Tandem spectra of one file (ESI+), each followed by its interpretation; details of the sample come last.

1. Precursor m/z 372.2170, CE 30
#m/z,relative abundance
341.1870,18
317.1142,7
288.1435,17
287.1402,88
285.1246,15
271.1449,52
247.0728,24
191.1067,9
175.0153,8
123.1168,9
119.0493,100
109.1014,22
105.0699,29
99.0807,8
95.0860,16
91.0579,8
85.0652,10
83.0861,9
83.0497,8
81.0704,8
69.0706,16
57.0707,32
Ion formula probably C22H30NO4+. Confidence 0.63. tR 8.0 min.
Peak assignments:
- 191.1067 C12H15O2+
- 119.0493 C8H7O+
- 109.1014 C8H13+
- 105.0699 C8H9+
- 99.0807 C6H11O+
- 95.0860 C7H11+
- 85.0652 C5H9O+
- 83.0861 C6H11+
- 83.0497 C5H7O+
- 81.0704 C6H9+
- 69.0706 C5H9+
- 57.0707 C4H9+

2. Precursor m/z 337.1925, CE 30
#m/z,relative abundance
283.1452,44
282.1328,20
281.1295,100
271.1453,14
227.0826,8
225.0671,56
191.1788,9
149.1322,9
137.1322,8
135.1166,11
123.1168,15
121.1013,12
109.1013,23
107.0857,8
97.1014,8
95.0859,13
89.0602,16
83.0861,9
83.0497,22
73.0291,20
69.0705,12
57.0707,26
Losses from the precursor: C4H8 to 281.1295. Low-mass fragments fit 149.1322 C11H17+, 137.1322 C10H17+, 135.1166 C10H15+, 121.1013 C9H13+, 109.1013 C8H13+, 107.0857 C8H11+, 97.1014 C7H13+, 95.0859 C7H11+, 89.0602 C4H9O2+, 83.0861 C6H11+, 83.0497 C5H7O+, 73.0291 C3H5O2+, 69.0705 C5H9+. The spectrum may be mixed. tR 8.0 min.

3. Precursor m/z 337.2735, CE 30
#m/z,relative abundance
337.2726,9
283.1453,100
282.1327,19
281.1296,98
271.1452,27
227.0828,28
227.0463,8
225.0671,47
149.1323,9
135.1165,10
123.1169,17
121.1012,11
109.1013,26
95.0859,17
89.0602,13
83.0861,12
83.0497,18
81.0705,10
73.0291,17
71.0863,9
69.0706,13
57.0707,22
Ion formula probably C21H37O3+. Much of the strong signal is not assigned to this ion. The spectrum may be mixed. tR 8.0 min.

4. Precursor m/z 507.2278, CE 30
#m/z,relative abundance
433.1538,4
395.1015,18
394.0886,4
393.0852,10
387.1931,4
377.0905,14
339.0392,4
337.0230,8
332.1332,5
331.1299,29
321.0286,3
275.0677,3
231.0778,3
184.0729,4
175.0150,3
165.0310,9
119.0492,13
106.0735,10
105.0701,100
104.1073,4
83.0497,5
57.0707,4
Low-mass fragments fit 105.0701 C8H9+, 83.0497 C5H7O+. tR 8.0 min.

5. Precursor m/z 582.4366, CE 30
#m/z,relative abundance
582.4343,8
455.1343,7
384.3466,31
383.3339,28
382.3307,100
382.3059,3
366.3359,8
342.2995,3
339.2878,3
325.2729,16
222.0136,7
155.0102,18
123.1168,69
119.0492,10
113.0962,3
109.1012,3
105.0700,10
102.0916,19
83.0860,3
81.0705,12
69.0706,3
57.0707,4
Ion formula probably C33H60NO7+. tR 8.0 min.

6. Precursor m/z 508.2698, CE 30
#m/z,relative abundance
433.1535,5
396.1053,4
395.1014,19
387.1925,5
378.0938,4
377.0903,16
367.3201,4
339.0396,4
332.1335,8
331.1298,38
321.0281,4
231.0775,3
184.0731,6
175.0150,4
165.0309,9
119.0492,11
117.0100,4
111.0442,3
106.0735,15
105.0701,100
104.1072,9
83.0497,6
Low-mass fragments fit 105.0701 C8H9+, 104.1072 C5H14NO+, 83.0497 C5H7O+. The spectrum may be mixed. tR 8.0 min.

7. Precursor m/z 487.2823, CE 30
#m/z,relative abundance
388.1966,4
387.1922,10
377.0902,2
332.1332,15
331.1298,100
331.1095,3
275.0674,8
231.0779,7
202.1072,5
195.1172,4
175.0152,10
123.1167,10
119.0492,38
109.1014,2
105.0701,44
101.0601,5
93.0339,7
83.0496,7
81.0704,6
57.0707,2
Low-mass fragments fit 105.0701 C8H9+, 101.0601 C5H9O2+, 93.0339 C6H5O+, 83.0496 C5H7O+, 81.0704 C6H9+. tR 8.0 min.

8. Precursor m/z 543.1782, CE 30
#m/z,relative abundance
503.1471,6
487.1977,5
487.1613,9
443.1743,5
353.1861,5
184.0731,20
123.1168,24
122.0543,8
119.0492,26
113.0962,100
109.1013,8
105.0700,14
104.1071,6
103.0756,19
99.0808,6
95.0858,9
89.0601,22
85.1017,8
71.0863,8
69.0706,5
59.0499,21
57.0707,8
Low-mass fragments fit 113.0962 C7H13O+, 109.1013 C8H13+, 105.0700 C8H9+, 104.1071 C5H14NO+, 103.0756 C5H11O2+, 99.0808 C6H11O+, 95.0858 C7H11+, 89.0601 C4H9O2+, 85.1017 C6H13+, 71.0863 C5H11+. Tentative formulas, best first: C18H31N4O15+ 0.12. The spectrum may be mixed. tR 8.1 min.

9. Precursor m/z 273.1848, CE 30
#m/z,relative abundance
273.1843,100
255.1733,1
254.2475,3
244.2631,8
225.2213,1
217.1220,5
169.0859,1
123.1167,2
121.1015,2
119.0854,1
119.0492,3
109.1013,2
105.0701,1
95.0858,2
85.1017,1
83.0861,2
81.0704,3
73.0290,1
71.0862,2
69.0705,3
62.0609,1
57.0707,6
Ion formula probably C18H25O2+. Confidence 0.86. tR 8.1 min.
Peak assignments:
- 273.1843 precursor
- 217.1220 C14H17O2+
- 121.1015 C9H13+
- 119.0854 C9H11+
- 119.0492 C8H7O+
- 109.1013 C8H13+
- 105.0701 C8H9+
- 95.0858 C7H11+
- 85.1017 C6H13+
- 83.0861 C6H11+
- 81.0704 C6H9+
- 73.0290 C3H5O2+
- 71.0862 C5H11+
- 69.0705 C5H9+
- 57.0707 C4H9+

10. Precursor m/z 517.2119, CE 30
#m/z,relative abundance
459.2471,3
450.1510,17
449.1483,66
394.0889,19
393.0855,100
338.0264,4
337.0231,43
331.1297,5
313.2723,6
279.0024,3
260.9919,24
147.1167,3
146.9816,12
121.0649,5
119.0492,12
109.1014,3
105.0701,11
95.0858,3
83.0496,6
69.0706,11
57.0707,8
Low-mass fragments fit 105.0701 C8H9+, 83.0496 C5H7O+, 69.0706 C5H9+. tR 8.1 min.

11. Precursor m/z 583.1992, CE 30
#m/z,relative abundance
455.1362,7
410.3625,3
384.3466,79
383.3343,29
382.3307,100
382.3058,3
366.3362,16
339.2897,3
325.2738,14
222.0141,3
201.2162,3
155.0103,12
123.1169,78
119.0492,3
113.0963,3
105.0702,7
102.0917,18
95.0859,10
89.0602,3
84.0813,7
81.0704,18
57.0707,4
Low-mass fragments fit 105.0702 C8H9+, 102.0917 C5H12NO+, 95.0859 C7H11+, 84.0813 C5H10N+, 81.0704 C6H9+. The spectrum may be mixed. tR 8.1 min.

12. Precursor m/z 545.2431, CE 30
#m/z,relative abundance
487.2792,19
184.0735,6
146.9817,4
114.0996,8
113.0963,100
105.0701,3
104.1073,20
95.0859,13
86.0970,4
Low-mass fragments fit 113.0963 C7H13O+, 104.1073 C5H14NO+, 95.0859 C7H11+. Tentative formulas, best first: C35H33N2O4+ 0.27. tR 8.1 min.

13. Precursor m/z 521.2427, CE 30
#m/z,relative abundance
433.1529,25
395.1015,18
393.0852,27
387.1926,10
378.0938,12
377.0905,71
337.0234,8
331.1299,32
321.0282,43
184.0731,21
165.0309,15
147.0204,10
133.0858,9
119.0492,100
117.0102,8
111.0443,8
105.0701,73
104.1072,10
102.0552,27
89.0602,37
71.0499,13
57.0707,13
Low-mass fragments fit 133.0858 C6H13O3+, 111.0443 C6H7O2+, 105.0701 C8H9+, 104.1072 C5H14NO+, 102.0552 C4H8NO2+, 89.0602 C4H9O2+, 71.0499 C4H7O+. The spectrum may be mixed. tR 8.1 min.

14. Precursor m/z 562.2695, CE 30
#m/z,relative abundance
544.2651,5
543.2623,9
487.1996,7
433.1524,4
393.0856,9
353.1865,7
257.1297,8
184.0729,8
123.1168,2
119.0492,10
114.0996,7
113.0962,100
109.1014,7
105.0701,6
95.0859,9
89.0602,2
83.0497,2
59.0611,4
Low-mass fragments fit 113.0962 C7H13O+, 109.1014 C8H13+, 105.0701 C8H9+, 95.0859 C7H11+. tR 8.1 min.

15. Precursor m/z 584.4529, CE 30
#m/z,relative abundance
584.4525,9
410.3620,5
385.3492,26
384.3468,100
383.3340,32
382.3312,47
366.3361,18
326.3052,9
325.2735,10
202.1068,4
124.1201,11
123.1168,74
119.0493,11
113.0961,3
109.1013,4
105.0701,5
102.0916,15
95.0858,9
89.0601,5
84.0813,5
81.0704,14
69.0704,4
Low-mass fragments fit 102.0916 C5H12NO+, 95.0858 C7H11+, 81.0704 C6H9+. Tentative formulas, best first: C33H62NO7+ 0.47. tR 8.1 min.

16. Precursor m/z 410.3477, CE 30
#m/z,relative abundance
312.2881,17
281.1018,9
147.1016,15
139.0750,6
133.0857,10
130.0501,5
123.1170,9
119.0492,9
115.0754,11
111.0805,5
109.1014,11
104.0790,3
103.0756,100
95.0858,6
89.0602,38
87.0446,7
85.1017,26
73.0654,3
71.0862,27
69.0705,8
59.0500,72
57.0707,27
Low-mass fragments fit 147.1016 C7H15O3+, 115.0754 C6H11O2+, 111.0805 C7H11O+, 109.1014 C8H13+, 103.0756 C5H11O2+, 95.0858 C7H11+, 89.0602 C4H9O2+, 87.0446 C4H7O2+, 85.1017 C6H13+, 71.0862 C5H11+, 69.0705 C5H9+. tR 8.1 min.

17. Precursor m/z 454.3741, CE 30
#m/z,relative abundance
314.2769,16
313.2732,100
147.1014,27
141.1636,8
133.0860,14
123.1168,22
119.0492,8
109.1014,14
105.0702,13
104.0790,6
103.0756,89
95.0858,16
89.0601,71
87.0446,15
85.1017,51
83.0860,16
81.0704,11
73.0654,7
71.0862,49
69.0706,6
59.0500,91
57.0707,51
Low-mass fragments fit 141.1636 C10H21+, 133.0860 C6H13O3+, 109.1014 C8H13+, 105.0702 C8H9+, 103.0756 C5H11O2+, 95.0858 C7H11+, 89.0601 C4H9O2+, 87.0446 C4H7O2+, 85.1017 C6H13+, 83.0860 C6H11+, 81.0704 C6H9+, 73.0654 C4H9O+, 71.0862 C5H11+, 69.0706 C5H9+. The spectrum may be mixed. tR 8.1 min.

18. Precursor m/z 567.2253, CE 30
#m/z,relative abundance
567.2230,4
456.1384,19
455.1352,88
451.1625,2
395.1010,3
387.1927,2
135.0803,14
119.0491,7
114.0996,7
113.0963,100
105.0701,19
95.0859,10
Low-mass fragments fit 135.0803 C9H11O+, 113.0963 C7H13O+, 105.0701 C8H9+, 95.0859 C7H11+. tR 8.2 min.

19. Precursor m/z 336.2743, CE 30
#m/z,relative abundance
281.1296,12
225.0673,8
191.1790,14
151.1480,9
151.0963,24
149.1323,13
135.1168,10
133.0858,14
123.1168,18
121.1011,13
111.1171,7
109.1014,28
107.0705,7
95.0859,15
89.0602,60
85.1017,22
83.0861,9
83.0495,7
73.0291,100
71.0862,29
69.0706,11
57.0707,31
Likely formula C17H34O5 ([M+NH4]+, ion C17H38NO5+). Confidence 0.89. tR 8.2 min.
Candidates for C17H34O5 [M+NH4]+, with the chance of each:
- CCCCCCCCCCOCCOCCOCCOC=O (in silico) (0.19)
- something else (0.81)
Peak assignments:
- 191.1790 C14H23+
- 151.1480 C11H19+
- 151.0963 C6H15O4+
- 149.1323 C11H17+
- 135.1168 C10H15+
- 121.1011 C9H13+
- 111.1171 C8H15+
- 109.1014 C8H13+
- 107.0705 C4H11O3+
- 95.0859 C7H11+
- 85.1017 C6H13+
- 83.0861 C6H11+
- 83.0495 C5H7O+
- 73.0291 C3H5O2+
- 71.0862 C5H11+
- 69.0706 C5H9+
- 57.0707 C4H9+

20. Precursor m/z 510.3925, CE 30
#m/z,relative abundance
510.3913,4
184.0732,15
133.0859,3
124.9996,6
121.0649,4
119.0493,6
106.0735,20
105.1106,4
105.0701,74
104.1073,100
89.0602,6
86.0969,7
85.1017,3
Likely formula C26H56NO6P ([M+H]+, ion C26H57NO6P+). Class: Glycerophospholipids. Confidence 0.92. tR 8.2 min.
Peak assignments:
- 510.3913 precursor
- 184.0732 C5H15NO4P+
- 124.9996 C2H6O4P+
- 119.0493 C8H7O+
- 105.0701 C8H9+
- 104.1073 C5H14NO+
- 86.0969 C5H12N+

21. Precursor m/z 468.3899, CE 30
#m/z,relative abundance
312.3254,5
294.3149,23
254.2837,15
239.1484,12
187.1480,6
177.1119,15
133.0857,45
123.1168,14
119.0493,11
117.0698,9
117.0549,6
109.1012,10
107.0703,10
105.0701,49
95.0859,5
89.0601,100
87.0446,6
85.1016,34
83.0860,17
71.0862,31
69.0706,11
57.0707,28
Ion formula probably C24H54NO7+. The call may need more than this one scan. Confidence 0.64. tR 8.2 min.
Candidates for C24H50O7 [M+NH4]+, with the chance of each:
- Hexaethylene glycol monododecyl ether, CCCCCCCCCCCCOCCOCCOCCOCCOCCOCCO (0.28)
- something else (0.72)
Peak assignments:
- 254.2837 C17H36N+
- 239.1484 C10H23O6+
- 187.1480 C14H19+
- 119.0493 C8H7O+
- 117.0698 C9H9+
- 117.0549 C5H9O3+
- 109.1012 C8H13+
- 107.0703 C4H11O3+
- 105.0701 C8H9+
- 95.0859 C7H11+
- 87.0446 C4H7O2+
- 85.1016 C6H13+
- 83.0860 C6H11+
- 71.0862 C5H11+
- 69.0706 C5H9+
- 57.0707 C4H9+

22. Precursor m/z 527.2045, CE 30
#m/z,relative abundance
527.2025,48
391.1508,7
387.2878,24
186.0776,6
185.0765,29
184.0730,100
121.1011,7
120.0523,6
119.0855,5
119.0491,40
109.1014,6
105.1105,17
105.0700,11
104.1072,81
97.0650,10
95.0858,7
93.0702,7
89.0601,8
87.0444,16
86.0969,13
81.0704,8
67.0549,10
Low-mass fragments fit 121.1011 C9H13+, 119.0855 C9H11+, 109.1014 C8H13+, 105.0700 C8H9+, 104.1072 C5H14NO+, 97.0650 C6H9O+, 95.0858 C7H11+, 93.0702 C7H9+, 89.0601 C4H9O2+, 87.0444 C4H7O2+, 86.0969 C5H12N+, 81.0704 C6H9+, 67.0549 C5H7+. tR 8.2 min.

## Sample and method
Organism or sample type: Cricetulus griseus
MS platform: Thermo Q Exactive Orbitrap
Sample metadata: extract: acidified chloroform/methanol (1:2); material: Golgi membrane from CHO cells; chromatography: Reversed phase; ACQUITY BEH C8 column (2.1 × 100 mm, 1.7 µm); Golgi membrane sample
Dataset: Analysis of short chain phosphatidylcholine (PC) on the Golgi membrane
